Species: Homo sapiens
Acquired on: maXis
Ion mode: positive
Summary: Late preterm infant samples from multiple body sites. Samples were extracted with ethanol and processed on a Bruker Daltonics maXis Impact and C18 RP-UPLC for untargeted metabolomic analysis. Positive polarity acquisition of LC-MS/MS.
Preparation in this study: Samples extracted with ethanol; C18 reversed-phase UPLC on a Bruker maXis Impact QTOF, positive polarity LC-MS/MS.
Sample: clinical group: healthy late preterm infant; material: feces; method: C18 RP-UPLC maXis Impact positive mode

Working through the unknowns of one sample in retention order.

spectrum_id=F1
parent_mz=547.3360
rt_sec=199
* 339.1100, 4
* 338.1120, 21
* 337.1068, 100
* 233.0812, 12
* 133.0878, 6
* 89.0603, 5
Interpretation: Composition C24H51O13+; not identified further. Some main peaks are unassigned, so the spectrum may be mixed.

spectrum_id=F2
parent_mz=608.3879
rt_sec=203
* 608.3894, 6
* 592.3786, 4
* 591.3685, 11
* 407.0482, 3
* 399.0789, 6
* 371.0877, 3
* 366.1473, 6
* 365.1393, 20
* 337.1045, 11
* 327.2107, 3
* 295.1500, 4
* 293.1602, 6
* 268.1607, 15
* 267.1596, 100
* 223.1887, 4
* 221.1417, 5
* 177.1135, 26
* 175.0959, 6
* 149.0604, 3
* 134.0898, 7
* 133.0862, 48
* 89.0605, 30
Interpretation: Likely HO-PEG13-OH, OCCOCCOCCOCCOCCOCCOCCOCCOCCOCCOCCOCCOCCO (C26H54O14, [M+NH4]+). Class: Organooxygen compounds. Confidence 0.71.
Candidates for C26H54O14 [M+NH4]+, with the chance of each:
  HO-PEG13-OH, OCCOCCOCCOCCOCCOCCOCCOCCOCCOCCOCCOCCOCCO 71%
  not listed 29%
Peak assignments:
  89.0605: C4H9O2+
  133.0862: C6H13O3+
  175.0959: C8H15O4+
  177.1135: C8H17O4+
  267.1596: C15H23O4+
  293.1602: C13H25O7+
  608.3894: C26H58NO14+ (precursor)

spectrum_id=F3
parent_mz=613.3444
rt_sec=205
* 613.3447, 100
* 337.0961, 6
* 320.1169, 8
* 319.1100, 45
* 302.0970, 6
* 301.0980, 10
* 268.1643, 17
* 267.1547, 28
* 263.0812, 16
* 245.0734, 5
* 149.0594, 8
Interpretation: Best ion formula, uncertain: C26H54NaO14+. This ion alone may not settle the call. Confidence 0.81.

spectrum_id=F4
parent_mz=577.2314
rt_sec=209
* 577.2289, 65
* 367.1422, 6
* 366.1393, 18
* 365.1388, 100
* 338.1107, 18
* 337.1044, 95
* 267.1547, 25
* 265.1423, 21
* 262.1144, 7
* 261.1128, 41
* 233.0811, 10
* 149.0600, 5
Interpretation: [M+Na]+ of C27H38O12; a weak lead is Ssioriside, COc1cc(CC(CO)C(COC2OCC(O)C(O)C2O)Cc2cc(OC)c(O)c(OC)c2)cc(OC)c1O or something close to it. This ion alone may not settle the call. Confidence 0.50.
Peak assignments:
  149.0600: C9H9O2+
  267.1547: C13H24NaO4+
  337.1044: C18H18NaO5+
  577.2289: C27H38NaO12+ (precursor)

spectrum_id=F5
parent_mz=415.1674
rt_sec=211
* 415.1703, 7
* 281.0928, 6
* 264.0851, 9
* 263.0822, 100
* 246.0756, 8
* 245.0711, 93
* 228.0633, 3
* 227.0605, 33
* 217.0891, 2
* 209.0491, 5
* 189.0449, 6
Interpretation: Tentative formulas, best first: C22H27N2O4S+ (98% of fragment height).

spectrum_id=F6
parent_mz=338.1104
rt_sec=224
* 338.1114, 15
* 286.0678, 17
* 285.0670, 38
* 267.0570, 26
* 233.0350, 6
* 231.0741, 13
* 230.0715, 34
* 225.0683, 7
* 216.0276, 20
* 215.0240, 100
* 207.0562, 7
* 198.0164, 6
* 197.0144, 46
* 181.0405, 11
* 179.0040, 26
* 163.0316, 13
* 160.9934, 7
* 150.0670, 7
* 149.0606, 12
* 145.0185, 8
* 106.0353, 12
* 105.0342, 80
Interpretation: Best ion formula, uncertain: C18H18NaO5+. The selected precursor is its M+1 isotope peak.

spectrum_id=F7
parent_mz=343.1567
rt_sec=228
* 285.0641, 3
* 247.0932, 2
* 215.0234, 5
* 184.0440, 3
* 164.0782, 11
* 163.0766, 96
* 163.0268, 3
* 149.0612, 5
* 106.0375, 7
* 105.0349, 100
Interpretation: Tentatively Di(propylene glycol) dibenzoate, CC(COCC(C)OC(=O)c1ccccc1)OC(=O)c1ccccc1 (C20H22O5, [M+H]+). Class: Benzene and substituted derivatives. Confidence 0.60.
Candidates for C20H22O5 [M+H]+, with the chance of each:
  Di(propylene glycol) dibenzoate, CC(COCC(C)OC(=O)c1ccccc1)OC(=O)c1ccccc1 60%
  2-(2-benzoyloxypropoxy)propyl benzoate, CC(COC(=O)c1ccccc1)OCC(C)OC(=O)c1ccccc1 11%
  3-(3-benzoyloxypropoxy)propyl benzoate, O=C(OCCCOCCCOC(=O)c1ccccc1)c1ccccc1 10%
  2-(1-benzoyloxypropan-2-yloxy)propyl benzoate, CC(COC(=O)c1ccccc1)OC(C)COC(=O)c1ccccc1 9%
  not listed 10%
Peak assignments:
  105.0349: C7H5O+
  149.0612: C9H9O2+ (C11H14O3 lost)
  163.0766: C10H11O2+ (C10H12O3 lost)

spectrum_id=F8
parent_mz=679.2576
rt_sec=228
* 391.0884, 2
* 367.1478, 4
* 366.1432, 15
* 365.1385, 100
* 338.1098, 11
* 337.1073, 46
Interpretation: Tentative formulas, best first: C33H43O15+ (100% of fragment height).

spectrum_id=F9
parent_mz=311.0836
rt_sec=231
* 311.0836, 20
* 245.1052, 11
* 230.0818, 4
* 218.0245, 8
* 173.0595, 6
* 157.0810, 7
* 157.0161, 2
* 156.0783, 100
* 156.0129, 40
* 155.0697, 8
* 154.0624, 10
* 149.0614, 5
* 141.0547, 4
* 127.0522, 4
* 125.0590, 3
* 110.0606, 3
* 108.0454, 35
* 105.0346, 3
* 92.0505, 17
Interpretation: Tentatively Sulfadimethoxine, COc1cc(NS(=O)(=O)c2ccc(N)cc2)nc(OC)n1 (C12H14N4O4S, [M+H]+). A better scan would help confirm this. Confidence 0.64.
Candidates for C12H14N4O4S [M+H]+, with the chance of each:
  Sulfadimethoxine, COc1cc(NS(=O)(=O)c2ccc(N)cc2)nc(OC)n1 64%
  sulphamoprine, COc1cc(OC)nc(NS(=O)(=O)c2ccc(N)cc2)n1 7%
  Sulfadoxine, COc1ncnc(NS(=O)(=O)c2ccc(N)cc2)c1OC 4%
  not listed 25%
Peak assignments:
  92.0505: C6H6N+
  108.0454: C6H6NO+
  141.0547: C7H9O3+ (C5H6N4OS lost)
  149.0614: C9H9O2+ (C3H6N4O2S lost)
  154.0624: C6H8N3O2+ (C6H7NO2S lost)
  155.0697: C8H11O3+ (C4H4N4OS lost)
  156.0129: C6H6NO2S+ (C6H9N3O2 lost)
  218.0245: C6H8N3O4S+ (C6H7N lost)
  245.1052: C12H13N4O2+ (H2O2S lost)
  311.0836: C12H15N4O4S+ (precursor)

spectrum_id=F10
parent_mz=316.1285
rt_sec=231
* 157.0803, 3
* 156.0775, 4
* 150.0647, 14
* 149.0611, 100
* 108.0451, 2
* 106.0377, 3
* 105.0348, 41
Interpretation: Likely Diethylene glycol dibenzoate, O=C(OCCOCCOC(=O)c1ccccc1)c1ccccc1 (C18H18O5, [M+H]+). The selected precursor is its M+1 isotope peak. Confidence 0.71.

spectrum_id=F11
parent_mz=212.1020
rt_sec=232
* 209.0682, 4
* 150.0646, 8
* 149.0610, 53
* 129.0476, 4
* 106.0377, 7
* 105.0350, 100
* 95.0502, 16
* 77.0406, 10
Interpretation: Tentatively 2-(2-Hydroxyethoxy)ethyl benzoate, O=C(OCCOCCO)c1ccccc1 (C11H14O4, [M+H]+). Class: Benzene and substituted derivatives. The selected precursor is its M+1 isotope peak. Confidence 0.63.

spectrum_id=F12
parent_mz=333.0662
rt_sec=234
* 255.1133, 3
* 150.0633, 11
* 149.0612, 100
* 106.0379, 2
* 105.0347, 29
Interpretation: Tentatively Sulfadimethoxine, COc1cc(NS(=O)(=O)c2ccc(N)cc2)nc(OC)n1 (C12H14N4O4S, [M+Na]+). Class: Benzene and substituted derivatives. This ion alone may not settle the call. Confidence 0.68.
Peak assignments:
  105.0347: C7H5O+
  149.0612: C9H9O2+ (C3H5N4NaO2S lost)

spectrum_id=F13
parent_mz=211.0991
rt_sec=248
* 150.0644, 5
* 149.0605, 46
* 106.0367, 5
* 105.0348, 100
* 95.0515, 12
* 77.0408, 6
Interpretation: Likely 2-(2-Hydroxyethoxy)ethyl benzoate, O=C(OCCOCCO)c1ccccc1 (C11H14O4, [M+H]+). Class: Benzene and substituted derivatives. Confidence 0.75.
Candidates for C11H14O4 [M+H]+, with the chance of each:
  2-(2-Hydroxyethoxy)ethyl benzoate, O=C(OCCOCCO)c1ccccc1 75%
  not listed 25%
Peak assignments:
  105.0348: C7H5O+ benzoyl
  149.0605: C9H9O2+ (C2H6O2 lost)

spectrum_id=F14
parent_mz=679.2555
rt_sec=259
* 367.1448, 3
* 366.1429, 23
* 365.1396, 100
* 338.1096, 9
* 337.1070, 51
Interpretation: Tentative formulas, best first: C33H43O15+ (100% of fragment height).

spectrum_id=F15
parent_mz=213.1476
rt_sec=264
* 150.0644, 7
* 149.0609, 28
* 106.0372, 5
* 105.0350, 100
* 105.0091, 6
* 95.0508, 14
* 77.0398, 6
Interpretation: Tentative formulas, best first: C12H21O3+ (56% of fragment height).

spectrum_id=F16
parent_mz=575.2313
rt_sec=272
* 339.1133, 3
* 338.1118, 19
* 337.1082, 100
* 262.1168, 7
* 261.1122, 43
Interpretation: Best ion formula, uncertain: C31H36NaO9+. Confidence 0.60.

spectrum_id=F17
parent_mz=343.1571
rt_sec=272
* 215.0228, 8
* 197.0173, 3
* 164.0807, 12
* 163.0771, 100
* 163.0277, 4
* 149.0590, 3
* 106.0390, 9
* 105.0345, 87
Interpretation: Tentatively Di(propylene glycol) dibenzoate, CC(COCC(C)OC(=O)c1ccccc1)OC(=O)c1ccccc1 (C20H22O5, [M+H]+). Class: Benzene and substituted derivatives. Confidence 0.61.
Candidates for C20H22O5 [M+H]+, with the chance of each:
  Di(propylene glycol) dibenzoate, CC(COCC(C)OC(=O)c1ccccc1)OC(=O)c1ccccc1 61%
  2-(2-benzoyloxypropoxy)propyl benzoate, CC(COC(=O)c1ccccc1)OCC(C)OC(=O)c1ccccc1 11%
  3-(3-benzoyloxypropoxy)propyl benzoate, O=C(OCCCOCCCOC(=O)c1ccccc1)c1ccccc1 10%
  2-(1-benzoyloxypropan-2-yloxy)propyl benzoate, CC(COC(=O)c1ccccc1)OC(C)COC(=O)c1ccccc1 9%
  not listed 9%
Peak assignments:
  105.0345: C7H5O+
  163.0771: C10H11O2+ (C10H12O3 lost)

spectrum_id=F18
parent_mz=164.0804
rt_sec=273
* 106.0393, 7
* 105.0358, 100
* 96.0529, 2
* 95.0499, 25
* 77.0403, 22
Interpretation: Best ion formula, uncertain: C10H11O2+. The selected precursor is its M+1 isotope peak.

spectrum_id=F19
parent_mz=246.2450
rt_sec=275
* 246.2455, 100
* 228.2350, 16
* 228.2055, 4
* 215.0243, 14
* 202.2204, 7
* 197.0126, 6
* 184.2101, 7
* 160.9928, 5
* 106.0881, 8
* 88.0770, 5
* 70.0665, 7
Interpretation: Composition C14H32NO2+; not identified further. A better scan would help confirm this.

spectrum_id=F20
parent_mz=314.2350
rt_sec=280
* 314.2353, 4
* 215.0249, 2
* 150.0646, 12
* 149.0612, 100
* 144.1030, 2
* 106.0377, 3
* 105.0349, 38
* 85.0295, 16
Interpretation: Best ion formula, uncertain: C17H32NO4+. A better scan would help confirm this. Confidence 0.86.
Peak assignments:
  85.0295: C4H5O2+
  105.0349: C7H5O+
  149.0612: C9H9O2+ (C8H23NO2 lost)
  314.2353: C17H32NO4+ (precursor)

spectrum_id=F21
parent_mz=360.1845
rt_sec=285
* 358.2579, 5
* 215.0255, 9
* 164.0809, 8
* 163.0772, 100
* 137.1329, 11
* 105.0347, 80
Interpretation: Tentatively Di(propylene glycol) dibenzoate, CC(COCC(C)OC(=O)c1ccccc1)OC(=O)c1ccccc1 (C20H22O5, [M+NH4]+). Class: Benzene and substituted derivatives. Confidence 0.62.
Candidates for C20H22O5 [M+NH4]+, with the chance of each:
  Di(propylene glycol) dibenzoate, CC(COCC(C)OC(=O)c1ccccc1)OC(=O)c1ccccc1 62%
  2-(2-benzoyloxypropoxy)propyl benzoate, CC(COC(=O)c1ccccc1)OCC(C)OC(=O)c1ccccc1 14%
  2-(1-benzoyloxypropan-2-yloxy)propyl benzoate, CC(COC(=O)c1ccccc1)OC(C)COC(=O)c1ccccc1 6%
  3-(3-benzoyloxypropoxy)propyl benzoate, O=C(OCCCOCCCOC(=O)c1ccccc1)c1ccccc1 4%
  not listed 14%
Peak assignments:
  105.0347: C7H5O+
  137.1329: C10H17+
  163.0772: C10H11O2+ (C10H15NO3 lost)

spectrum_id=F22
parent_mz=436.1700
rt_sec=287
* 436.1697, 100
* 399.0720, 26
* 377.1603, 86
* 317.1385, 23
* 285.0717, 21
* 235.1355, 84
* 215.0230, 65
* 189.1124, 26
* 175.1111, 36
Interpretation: Tentative formulas, best first: C24H26N3O3S+ (90% of fragment height).
